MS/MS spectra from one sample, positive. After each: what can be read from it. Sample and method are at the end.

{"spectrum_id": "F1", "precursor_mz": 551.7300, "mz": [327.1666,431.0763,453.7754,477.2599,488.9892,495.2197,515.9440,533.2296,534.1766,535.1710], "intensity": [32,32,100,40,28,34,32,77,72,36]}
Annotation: Likely inorganic or metal-containing ion. This scan alone may not settle the call. (p = 0.78). RT 1.1 min.

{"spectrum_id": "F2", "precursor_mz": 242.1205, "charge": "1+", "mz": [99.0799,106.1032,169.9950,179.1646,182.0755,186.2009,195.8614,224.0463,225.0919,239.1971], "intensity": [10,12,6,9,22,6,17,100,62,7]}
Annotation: Ion formula probably C12H20NO2S+. Much of the strong signal is not assigned to this ion. RT 1.2 min.

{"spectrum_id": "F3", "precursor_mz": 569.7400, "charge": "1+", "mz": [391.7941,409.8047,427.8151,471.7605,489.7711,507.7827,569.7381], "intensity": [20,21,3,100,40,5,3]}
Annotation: Likely inorganic or metal-containing ion. (p = 0.80). RT 1.2 min.

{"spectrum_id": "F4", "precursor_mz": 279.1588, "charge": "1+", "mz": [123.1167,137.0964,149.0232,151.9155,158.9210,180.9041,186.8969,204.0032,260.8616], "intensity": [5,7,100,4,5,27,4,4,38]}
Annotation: C16H23O4+; most likely C16H22O4 as [M+H]+. No structure assigned. Likely class: Benzene and substituted derivatives. (p = 0.86). RT 1.3 min.
Structure candidates for C16H22O4 [M+H]+, most likely first: Dibutyl phthalate, CCCCOC(=O)c1ccccc1C(=O)OCCCC, p=30%; MEHP, CCCCC(CC)COC(=O)c1ccccc1C(=O)O, p=11%; Diisobutyl phthalate, CC(C)COC(=O)c1ccccc1C(=O)OCC(C)C, p=10%; Octyl hydrogen phthalate, CCCCCCCCOC(=O)c1ccccc1C(=O)O, p=6%; something else, p=43%
Fragment ions: 123.1167 = C9H15+; 137.0964 = C9H13O+; 149.0232 = C8H5O3+

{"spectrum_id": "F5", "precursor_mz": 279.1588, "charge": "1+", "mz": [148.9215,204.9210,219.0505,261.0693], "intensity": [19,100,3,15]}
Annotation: Ion formula probably C16H23O4+. This scan alone may not settle the call. Much of the strong signal is not assigned to this ion. RT 1.3 min.

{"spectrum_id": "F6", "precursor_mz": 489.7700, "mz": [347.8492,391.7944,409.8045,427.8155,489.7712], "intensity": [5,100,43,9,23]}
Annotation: Likely inorganic or metal-containing ion. (p = 0.80). RT 1.3 min.

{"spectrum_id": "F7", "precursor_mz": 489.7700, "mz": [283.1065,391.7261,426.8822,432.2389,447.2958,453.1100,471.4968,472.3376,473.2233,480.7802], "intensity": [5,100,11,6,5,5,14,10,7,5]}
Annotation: Likely inorganic or metal-containing ion. This scan alone may not settle the call. (p = 0.78). RT 1.3 min.

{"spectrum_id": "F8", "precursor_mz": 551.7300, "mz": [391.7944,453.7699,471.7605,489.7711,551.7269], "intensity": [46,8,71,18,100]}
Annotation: Likely inorganic or metal-containing ion. (p = 0.80). RT 1.3 min.

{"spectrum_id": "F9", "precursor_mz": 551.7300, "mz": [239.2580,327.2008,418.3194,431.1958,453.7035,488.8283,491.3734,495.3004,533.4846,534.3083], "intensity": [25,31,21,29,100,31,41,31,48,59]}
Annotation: Likely inorganic or metal-containing ion. This scan alone may not settle the call. (p = 0.78). RT 1.3 min.

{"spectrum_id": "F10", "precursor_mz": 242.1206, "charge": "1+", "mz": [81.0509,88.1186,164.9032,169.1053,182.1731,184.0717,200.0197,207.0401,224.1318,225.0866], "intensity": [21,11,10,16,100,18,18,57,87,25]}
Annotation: Ion formula probably C12H20NO2S+. This scan alone may not settle the call. Much of the strong signal is not assigned to this ion. RT 1.4 min.

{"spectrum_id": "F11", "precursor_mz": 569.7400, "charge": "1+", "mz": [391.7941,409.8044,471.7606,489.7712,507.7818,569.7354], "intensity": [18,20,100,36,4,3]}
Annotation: Likely inorganic or metal-containing ion. (p = 0.80). RT 1.4 min.

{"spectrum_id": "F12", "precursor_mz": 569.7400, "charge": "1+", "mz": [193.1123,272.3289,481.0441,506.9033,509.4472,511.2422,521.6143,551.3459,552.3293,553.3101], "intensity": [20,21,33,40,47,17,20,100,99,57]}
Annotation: Likely inorganic or metal-containing ion. This scan alone may not settle the call. (p = 0.78). RT 1.4 min.

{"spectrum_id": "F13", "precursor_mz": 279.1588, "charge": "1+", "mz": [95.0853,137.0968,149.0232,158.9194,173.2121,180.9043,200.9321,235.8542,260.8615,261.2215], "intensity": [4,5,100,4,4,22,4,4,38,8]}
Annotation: C16H23O4+; most likely C16H22O4 as [M+H]+. No structure assigned. Likely class: Benzene and substituted derivatives. This scan alone may not settle the call. (p = 0.77). RT 1.5 min.
Structure candidates for C16H22O4 [M+H]+, most likely first: Octyl hydrogen phthalate, CCCCCCCCOC(=O)c1ccccc1C(=O)O, p=22%; Dibutyl phthalate, CCCCOC(=O)c1ccccc1C(=O)OCCCC, p=6%; Diisobutyl phthalate, CC(C)COC(=O)c1ccccc1C(=O)OCC(C)C, p=6%; something else, p=66%
Fragment ions: 95.0853 = C7H11+; 137.0968 = C9H13O+; 149.0232 = C8H5O3+

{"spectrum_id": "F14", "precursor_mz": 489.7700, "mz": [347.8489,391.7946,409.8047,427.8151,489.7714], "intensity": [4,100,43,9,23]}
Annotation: Likely inorganic or metal-containing ion. (p = 0.80). RT 1.5 min.

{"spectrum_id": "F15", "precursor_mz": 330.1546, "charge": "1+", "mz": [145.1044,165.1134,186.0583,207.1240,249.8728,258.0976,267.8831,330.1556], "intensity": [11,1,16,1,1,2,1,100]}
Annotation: Ranked ion formulas (unconfirmed): C16H28NO2S2+, score 0.28. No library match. RT 1.5 min.

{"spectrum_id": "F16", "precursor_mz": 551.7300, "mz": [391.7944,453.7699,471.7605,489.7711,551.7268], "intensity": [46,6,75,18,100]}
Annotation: Likely inorganic or metal-containing ion. (p = 0.80). RT 1.5 min.

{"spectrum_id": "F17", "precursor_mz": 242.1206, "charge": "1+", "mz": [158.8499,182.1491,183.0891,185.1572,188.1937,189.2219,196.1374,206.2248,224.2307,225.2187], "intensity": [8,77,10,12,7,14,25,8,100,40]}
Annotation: Ion formula probably C12H20NO2S+. This scan alone may not settle the call. Much of the strong signal is not assigned to this ion. RT 1.6 min.

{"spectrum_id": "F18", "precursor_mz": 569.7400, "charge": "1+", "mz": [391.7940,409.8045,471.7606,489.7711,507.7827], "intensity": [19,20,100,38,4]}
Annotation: Likely inorganic or metal-containing ion. (p = 0.80). RT 1.6 min.

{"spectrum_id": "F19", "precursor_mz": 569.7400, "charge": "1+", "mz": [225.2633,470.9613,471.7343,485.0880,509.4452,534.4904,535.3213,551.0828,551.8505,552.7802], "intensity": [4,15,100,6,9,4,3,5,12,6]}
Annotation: Likely inorganic or metal-containing ion. This scan alone may not settle the call. (p = 0.78). RT 1.6 min.

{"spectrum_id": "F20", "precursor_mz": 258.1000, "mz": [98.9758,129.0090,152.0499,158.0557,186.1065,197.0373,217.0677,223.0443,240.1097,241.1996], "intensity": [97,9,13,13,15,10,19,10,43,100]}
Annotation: Small ions: 152.0499 C11H6N+. Formula: undetermined. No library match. RT 1.6 min.

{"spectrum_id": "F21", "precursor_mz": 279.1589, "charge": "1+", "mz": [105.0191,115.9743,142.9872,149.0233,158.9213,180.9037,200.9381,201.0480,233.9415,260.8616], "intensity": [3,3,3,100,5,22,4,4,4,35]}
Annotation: C16H23O4+; most likely C16H22O4 as [M+H]+. No structure assigned. (p = 0.86). RT 1.6 min.
Structure candidates for C16H22O4 [M+H]+, most likely first: Dibutyl phthalate, CCCCOC(=O)c1ccccc1C(=O)OCCCC, p=30%; MEHP, CCCCC(CC)COC(=O)c1ccccc1C(=O)O, p=11%; Diisobutyl phthalate, CC(C)COC(=O)c1ccccc1C(=O)OCC(C)C, p=10%; Octyl hydrogen phthalate, CCCCCCCCOC(=O)c1ccccc1C(=O)O, p=6%; something else, p=43%
Fragment ions: 149.0233 = C8H5O3+

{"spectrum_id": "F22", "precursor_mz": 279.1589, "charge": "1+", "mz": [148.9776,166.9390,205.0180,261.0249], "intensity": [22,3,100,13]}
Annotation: Ion formula probably C16H23O4+. This scan alone may not settle the call. Much of the strong signal is not assigned to this ion. RT 1.7 min.

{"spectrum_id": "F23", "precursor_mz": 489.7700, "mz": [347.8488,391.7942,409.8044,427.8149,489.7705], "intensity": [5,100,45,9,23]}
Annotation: Likely inorganic or metal-containing ion. (p = 0.80). RT 1.7 min.

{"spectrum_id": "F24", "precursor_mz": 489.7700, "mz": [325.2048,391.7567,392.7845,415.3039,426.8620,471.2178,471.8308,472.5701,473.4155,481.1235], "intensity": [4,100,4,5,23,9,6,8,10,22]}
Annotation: Likely inorganic or metal-containing ion. This scan alone may not settle the call. (p = 0.78). RT 1.7 min.

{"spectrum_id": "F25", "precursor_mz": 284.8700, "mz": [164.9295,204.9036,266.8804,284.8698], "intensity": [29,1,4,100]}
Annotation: Likely inorganic or metal-containing ion. (p = 0.80). RT 1.7 min.

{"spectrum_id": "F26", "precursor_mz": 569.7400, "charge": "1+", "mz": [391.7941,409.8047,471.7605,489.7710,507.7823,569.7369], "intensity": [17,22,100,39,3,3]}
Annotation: Likely inorganic or metal-containing ion. (p = 0.80). RT 1.8 min.

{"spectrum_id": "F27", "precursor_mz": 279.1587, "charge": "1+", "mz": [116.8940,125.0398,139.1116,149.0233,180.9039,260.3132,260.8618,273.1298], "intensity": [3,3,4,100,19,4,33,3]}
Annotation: C16H23O4+; most likely C16H22O4 as [M+H]+. No structure assigned. Likely class: Benzene and substituted derivatives. (p = 0.86). RT 1.8 min.
Structure candidates for C16H22O4 [M+H]+, most likely first: Dibutyl phthalate, CCCCOC(=O)c1ccccc1C(=O)OCCCC, p=30%; MEHP, CCCCC(CC)COC(=O)c1ccccc1C(=O)O, p=11%; Diisobutyl phthalate, CC(C)COC(=O)c1ccccc1C(=O)OCC(C)C, p=10%; Octyl hydrogen phthalate, CCCCCCCCOC(=O)c1ccccc1C(=O)O, p=6%; something else, p=43%
Fragment ions: 139.1116 = C9H15O+; 149.0233 = C8H5O3+

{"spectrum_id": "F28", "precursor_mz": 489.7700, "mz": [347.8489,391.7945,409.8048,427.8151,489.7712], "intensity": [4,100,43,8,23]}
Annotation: Likely inorganic or metal-containing ion. (p = 0.80). RT 1.9 min.

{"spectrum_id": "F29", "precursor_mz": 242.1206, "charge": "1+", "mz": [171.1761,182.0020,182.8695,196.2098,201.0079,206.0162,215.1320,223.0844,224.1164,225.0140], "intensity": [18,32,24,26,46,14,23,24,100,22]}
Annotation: Ion formula probably C12H20NO2S+. This scan alone may not settle the call. Much of the strong signal is not assigned to this ion. RT 2.0 min.

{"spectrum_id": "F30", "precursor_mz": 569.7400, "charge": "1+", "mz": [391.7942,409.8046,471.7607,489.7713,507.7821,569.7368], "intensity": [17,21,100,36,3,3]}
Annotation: Likely inorganic or metal-containing ion. (p = 0.80). RT 2.0 min.

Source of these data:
Species: Homo sapiens
Acquired on: LTQ Velos ETD
Preparation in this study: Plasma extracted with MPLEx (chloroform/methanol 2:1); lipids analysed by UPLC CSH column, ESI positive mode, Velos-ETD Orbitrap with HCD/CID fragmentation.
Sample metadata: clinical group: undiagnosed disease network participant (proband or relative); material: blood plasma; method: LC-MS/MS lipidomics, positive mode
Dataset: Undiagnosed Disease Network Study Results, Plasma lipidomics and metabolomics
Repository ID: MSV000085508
